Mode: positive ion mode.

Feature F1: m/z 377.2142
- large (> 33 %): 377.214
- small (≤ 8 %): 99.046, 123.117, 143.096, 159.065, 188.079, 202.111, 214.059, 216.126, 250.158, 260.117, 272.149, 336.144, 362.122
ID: Ion formula C16H34NaO8+; adduct and structure open. This ion alone may not settle the call. Observed at 160 s.

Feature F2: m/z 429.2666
- large (> 33 %): 89.060 [C4H9O2+], 103.076 [C5H11O2+], 133.086, 196.206
- medium (8–33 %): 87.045 [C4H7O2+], 99.044 [C5H7O2+], 117.056 [C5H9O3+], 123.093, 147.104 [C7H15O3+], 149.071, 177.115 [C8H17O4+], 193.098, 239.153 [C10H23O6+ (C9H18O4 lost)], 429.267 [C19H41O10+ (precursor)]
- small (≤ 8 %): 88.077, 101.061 [C5H9O2+], 113.061, 134.091, 155.071, 167.084 [C13H11+], 197.212, 232.932, 236.105, 341.221
ID: [M+H]+ of C19H40O10; a weak lead is nonaethylene glycol monomethyl ether, COCCOCCOCCOCCOCCOCCOCCOCCOCCO or something close to it. Observed at 160 s.
Structure candidates for C19H40O10 [M+H]+, most likely first: nonaethylene glycol monomethyl ether, COCCOCCOCCOCCOCCOCCOCCOCCOCCO, p=0.34; not listed, p=0.66

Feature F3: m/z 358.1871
- large (> 33 %): 149.071 [C8H9N2O+], 167.118 [C9H15N2O+ (C9H9N3O2 lost)]
- medium (8–33 %): 89.060, 103.076 [C5H11O2+], 122.084, 123.092 [C7H11N2+], 149.107 [C9H13N2+], 166.097 [C8H12N3O+ (C10H12N2O2 lost)], 168.121, 193.097 [C10H13N2O2+ (C8H11N3O lost)]
- small (≤ 8 %): 133.086, 147.102 [C7H15O3+], 175.087 [C10H11N2O+ (C8H13N3O2 lost)], 194.101, 315.181 [C17H23N4O2+ (HNCO lost)], 341.216, 358.187 [C18H24N5O3+ (precursor)]
ID: Ion C18H24N5O3+, likely [M+H]+ of C18H23N5O3; structure open. Observed at 151 s.

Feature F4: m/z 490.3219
- large (> 33 %): 89.060 [C4H9O2+], 103.076 [C5H11O2+ (piece *CCOCCOC)], 133.086, 147.101 [C7H15O3+ (piece *CCOCCOCCOC)]
- medium (8–33 %): 177.112 [C8H17O4+], 473.295 [C21H45O11+ (NH3 lost)]
- small (≤ 8 %): 87.045 [C4H7O2+], 90.063, 104.079, 117.091, 134.089, 148.105, 474.299, 490.323 [C21H48NO11+ (precursor)]
ID: [M+NH4]+ of C21H44O11, probably COCCOCCOCCOCCOCCOCCOCCOCCOCCOCCO. Class: Organooxygen compounds. Observed at 158 s.
Structure candidates for C21H44O11 [M+NH4]+, most likely first: COCCOCCOCCOCCOCCOCCOCCOCCOCCOCCO, p=0.75; not listed, p=0.25

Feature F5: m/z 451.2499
- large (> 33 %): 451.251 [C19H40NaO10+ (precursor)]
- small (≤ 8 %): 111.044 [C6H7O2+], 155.072, 156.075, 173.083 [C8H13O4+], 202.808, 217.108 [C10H17O5+], 261.135 [C10H22NaO6+ (C9H18O4 lost)], 307.886, 389.188, 433.215, 434.210, 435.177
ID: [M+Na]+ of C19H40O10, probably nonaethylene glycol monomethyl ether, COCCOCCOCCOCCOCCOCCOCCOCCOCCO. Class: Organooxygen compounds. This ion alone may not settle the call. Observed at 160 s.

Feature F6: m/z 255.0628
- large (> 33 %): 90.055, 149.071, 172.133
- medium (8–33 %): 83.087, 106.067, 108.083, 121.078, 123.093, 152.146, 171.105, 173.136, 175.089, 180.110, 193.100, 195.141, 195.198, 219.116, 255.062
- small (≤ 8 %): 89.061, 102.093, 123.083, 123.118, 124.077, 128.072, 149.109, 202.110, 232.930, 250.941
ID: Best ion formula, uncertain: C10H16KO5+. This ion alone may not settle the call. Much of the strong signal is not assigned to this ion. Observed at 151 s.

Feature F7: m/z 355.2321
- large (> 33 %): 103.076 [C5H11O2+], 123.092
- medium (8–33 %): 147.101 [C7H15O3+], 149.071, 166.097, 314.161
- small (≤ 8 %): 89.060 [C4H9O2+], 104.079, 133.086, 192.077, 271.155
ID: [M+H]+ of C16H34O8; best candidate, uncertain: COCCOCCOCCOCCOCCOCCOCCOC. Observed at 159 s.
Structure candidates for C16H34O8 [M+H]+, most likely first: COCCOCCOCCOCCOCCOCCOCCOC, p=0.67; not listed, p=0.33

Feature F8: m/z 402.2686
- large (> 33 %): 89.060 [C4H9O2+], 103.076 [C5H11O2+], 123.092, 133.086, 147.101 [C7H15O3+], 149.071
- medium (8–33 %): 107.071 [C4H11O3+], 177.112 [C8H17O4+], 193.097, 255.134, 385.243 [C17H37O9+ (NH3 lost)]
- small (≤ 8 %): 87.046, 90.064, 104.080, 108.070, 124.095, 134.090, 140.068, 150.075, 167.081, 194.103, 219.080, 253.168, 297.140, 386.247
ID: Best ion formula, uncertain: C17H40NO9+. Observed at 161 s.

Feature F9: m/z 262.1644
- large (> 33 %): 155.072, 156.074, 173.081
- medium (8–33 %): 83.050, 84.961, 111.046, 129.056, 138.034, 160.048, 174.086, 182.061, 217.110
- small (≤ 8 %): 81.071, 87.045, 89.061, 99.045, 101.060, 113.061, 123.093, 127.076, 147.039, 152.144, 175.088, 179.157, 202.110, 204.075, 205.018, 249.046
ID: Best ion formula, uncertain: C12H24NO5+. This scan alone may not settle the call. Much of the strong signal is not assigned to this ion. Observed at 159 s.

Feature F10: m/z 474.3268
- large (> 33 %): 89.060 [C4H9O2+], 103.076 [C5H11O2+], 133.086, 147.102 [C7H15O3+], 429.269 [C19H41O10+ (C2H7N lost)], 474.327 [C21H48NO10+ (precursor)]
- medium (8–33 %): 177.112 [C8H17O4+], 430.273
- small (≤ 8 %): 87.045 [C4H7O2+], 90.064, 104.079, 134.089, 148.105, 191.128, 221.139 [C10H21O5+], 385.242
ID: Ion C21H48NO10+, likely [M+NH4]+ of C21H44O10; structure open. Class: Organooxygen compounds. This scan alone may not settle the call. Observed at 154 s.

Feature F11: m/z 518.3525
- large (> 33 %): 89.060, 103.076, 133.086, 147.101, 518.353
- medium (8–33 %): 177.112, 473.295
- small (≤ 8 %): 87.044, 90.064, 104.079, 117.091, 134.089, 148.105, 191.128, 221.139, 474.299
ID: Neutral losses: C2H7N to 473.295. Low-mass fragments fit 89.060 C4H9O2+, 87.044 C4H7O2+. Possible markers: 89.060 (polyethylene glycol unit). Observed at 162 s.

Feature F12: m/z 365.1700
- large (> 33 %): 155.070, 175.050 [C9H7N2O2+ (C9H18O4 lost)], 193.097 [C10H13N2O2+ (C8H12O4 lost)], 213.102 [C13H13N2O+ (C5H12O5 lost)], 259.107 [C14H15N2O3+ (C4H10O3 lost)], 365.170 [C18H25N2O6+ (precursor)]
- medium (8–33 %): 83.050 [C5H7O+], 111.044 [C6H7O2+], 149.071 [C8H9N2O+], 173.083 [C8H13O4+ (C10H12N2O2 lost)], 203.091 [C9H15O5+ (C9H10N2O lost)], 214.105, 215.118 [C13H15N2O+ (C5H10O5 lost)], 217.110, 231.113 [C13H15N2O2+ (C5H10O4 lost)], 241.101, 260.111, 303.134 [C16H19N2O4+ (C2H6O2 lost)], 321.146 [C16H21N2O5+ (C2H4O lost)], 347.167
- small (≤ 8 %): 101.061 [C5H9O2+], 129.056 [C6H9O3+], 156.076, 216.124, 277.123 [C14H17N2O4+ (C4H8O2 lost)], 277.159 [C15H21N2O3+ (C3H4O3 lost)], 319.090, 351.079
ID: Ion C18H25N2O6+, likely [M+H]+ of C18H24N2O6; structure open. Observed at 162 s.

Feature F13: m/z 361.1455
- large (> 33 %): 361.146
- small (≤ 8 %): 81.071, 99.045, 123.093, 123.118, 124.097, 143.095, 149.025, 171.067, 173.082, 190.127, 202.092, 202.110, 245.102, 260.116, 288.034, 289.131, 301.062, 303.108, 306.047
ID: Best ion formula, uncertain: C14H26NaO9+. This scan alone may not settle the call. Observed at 156 s.

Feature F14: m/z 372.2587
- large (> 33 %): 103.076 [C5H11O2+ (piece *CCOCCOC)], 147.101 [C7H15O3+ (piece *CCOCCOCCOC)]
- medium (8–33 %): 372.259 [C16H38NO8+ (precursor)]
- small (≤ 8 %): 89.060 [C4H9O2+ (piece *COCCOC)], 104.079, 133.086, 148.105, 355.232 [C16H35O8+ (NH3 lost)]
ID: [M+NH4]+ of C16H34O8, probably COCCOCCOCCOCCOCCOCCOCCOC. Class: Organooxygen compounds. Observed at 160 s.
Structure candidates for C16H34O8 [M+NH4]+, most likely first: COCCOCCOCCOCCOCCOCCOCCOC, p=0.80; not listed, p=0.20

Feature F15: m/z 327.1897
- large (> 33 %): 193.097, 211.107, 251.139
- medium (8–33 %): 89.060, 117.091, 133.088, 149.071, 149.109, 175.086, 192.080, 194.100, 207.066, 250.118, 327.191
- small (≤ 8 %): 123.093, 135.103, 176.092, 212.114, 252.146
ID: Low-mass fragments fit 123.093 C7H11N2+, 89.060 C4H9O2+. Possible markers: 89.060 (polyethylene glycol unit). Formula candidates: C16H27N2O5+ (91% of fragment height). Observed at 160 s.

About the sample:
Organism: Homo sapiens
Mass spectrometer: Q Exactive
Preparation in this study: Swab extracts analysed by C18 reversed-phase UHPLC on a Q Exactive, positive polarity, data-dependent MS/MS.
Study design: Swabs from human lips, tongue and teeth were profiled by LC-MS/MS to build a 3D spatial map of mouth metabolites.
Material: mouth swab
Method: C18 RP-UHPLC, Q Exactive, positive mode
Title: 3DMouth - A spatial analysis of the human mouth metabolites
Keywords: Human, Swab, Mouth, Teeth
